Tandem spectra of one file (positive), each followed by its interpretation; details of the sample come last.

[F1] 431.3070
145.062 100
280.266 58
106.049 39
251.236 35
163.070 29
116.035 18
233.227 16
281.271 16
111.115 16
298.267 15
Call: By mass alone: 116.035 C4H6NO3+. Formula: undetermined. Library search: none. Observed at 441 s.

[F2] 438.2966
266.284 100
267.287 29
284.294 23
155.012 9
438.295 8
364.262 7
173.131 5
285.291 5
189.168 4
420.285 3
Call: Candidate ion formulas, none certain: C21H45NO6P+ (score 0.61, explains 44%). If right, neutral C21H44NO6P, [M+H]+. Under C21H45NO6P+: peaks explained: 364.262 C18H39NO4P+, 284.294 C18H38NO+, 266.284 C18H36N+. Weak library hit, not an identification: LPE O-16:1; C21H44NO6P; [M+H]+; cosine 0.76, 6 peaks. Observed at 448 s.

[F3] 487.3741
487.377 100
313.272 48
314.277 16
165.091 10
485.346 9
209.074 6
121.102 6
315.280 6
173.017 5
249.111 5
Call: Tentative composition C29H52NaO4+. Another ion of the same compound would help confirm this. Observed at 452 s.
Peaks: 121.102 C9H13+ | 165.091 C10H13O2+ | 313.272 C19H37O3+ | 487.377 C29H52NaO4+ precursor

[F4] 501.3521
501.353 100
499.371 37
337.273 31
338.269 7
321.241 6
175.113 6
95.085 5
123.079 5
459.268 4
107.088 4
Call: The ion is C29H50NaO5+. Another ion of the same compound would help confirm this. Observed at 457 s.

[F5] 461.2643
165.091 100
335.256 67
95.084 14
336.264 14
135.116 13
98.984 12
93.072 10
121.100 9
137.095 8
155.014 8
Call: Tentatively CCC=CCC=CCC=CCCCCCCCC(=O)OCC(O)COP(=O)(O)OCC or a related isomer (C23H41O7P, [M+H]+). Class: Glycerophospholipids. This scan alone may not settle the call. Observed at 466 s.
Peaks: 98.984 H4O4P+ | 121.100 C9H13+ | 135.116 C10H15+ | 165.091 C10H13O2+ | 335.256 C21H35O3+ | 336.264 C21H36O3+•
Structure candidates for C23H41O7P [M+H]+, most likely first: CCC=CCC=CCC=CCCCCCCCC(=O)OCC(O)COP(=O)(O)OCC, p=36% | CCC=CCC=CCC=CCCCCCCCC(=O)OC(CO)COP(=O)(O)OCC (in silico), p=3% | something else, p=61%

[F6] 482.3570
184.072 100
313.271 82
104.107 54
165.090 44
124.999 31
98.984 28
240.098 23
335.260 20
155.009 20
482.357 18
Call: Tentatively the lipid PC O-16:0 (C24H52NO6P, [M+H]+). Observed at 466 s.
Peaks: 98.984 H4O4P+ | 104.107 C5H14NO+ | 124.999 C2H6O4P+ | 184.072 C5H15NO4P+ | 240.098 C8H19NO5P+ | 482.357 C24H53NO6P+ precursor

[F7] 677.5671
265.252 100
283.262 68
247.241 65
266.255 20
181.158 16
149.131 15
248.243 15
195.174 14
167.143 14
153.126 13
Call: Candidate ion formulas, none certain: C42H77O6+ (score 0.76, explains 78%). If right, neutral C42H76O6, [M+H]+. Under C42H77O6+: fragment formulas: 283.262 C18H35O2+, 265.252 C18H33O+, 247.241 C18H31+, 195.174 C13H23O+, 181.158 C12H21O+, 167.143 C11H19O+, 153.126 C10H17O+. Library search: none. Observed at 533 s.

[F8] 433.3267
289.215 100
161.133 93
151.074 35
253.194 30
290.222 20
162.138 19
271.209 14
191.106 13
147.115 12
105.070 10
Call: Ion C27H45O4+, likely [M+H]+ of C27H44O4; structure open. This scan alone may not settle the call. Observed at 550 s.
Peaks: 105.070 C8H9+ | 151.074 C9H11O2+ | 161.133 C12H17+ | 191.106 C12H15O2+ | 289.215 C19H29O2+ | 290.222 C19H30O2+•
Structure candidates for C27H44O4 [M+H]+, most likely first: Gitogenin, CC1CCC2(OC1)OC1CC3C4CCC5CC(O)C(O)CC5(C)C4CCC3(C)C1C2C, p=30% | 5beta-spirostan-1beta,3alpha-diol, CC1CCC2(OC1)OC1CC3C4CCC5CC(O)CC(O)C5(C)C4CCC3(C)C1C2C, p=10% | CC1CCC2(OC1)OC1CC3C4CCC5C(O)C(O)CCC5(C)C4CCC3(C)C1C2C, p=6% | Digalogenin, CC1CCC2(OC1)OC1C(O)C3C4CCC5CC(O)CCC5(C)C4CCC3(C)C1C2C, p=5% | Rockogenin, CC1CCC2(OC1)OC1CC3C4CCC5CC(O)CCC5(C)C4CC(O)C3(C)C1C2C, p=4% | something else, p=45%

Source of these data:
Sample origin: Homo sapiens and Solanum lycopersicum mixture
Mass spectrometer: maXis
Preparation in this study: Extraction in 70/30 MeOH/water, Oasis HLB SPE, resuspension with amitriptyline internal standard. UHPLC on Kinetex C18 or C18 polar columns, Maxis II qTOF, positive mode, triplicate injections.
This injection: serum percent: 0; extract: 70/30 methanol/water, SPE Oasis HLB; material: mixture of human serum (NIST SRM 1950), human fecal extracts and tomato seedling extract
Study: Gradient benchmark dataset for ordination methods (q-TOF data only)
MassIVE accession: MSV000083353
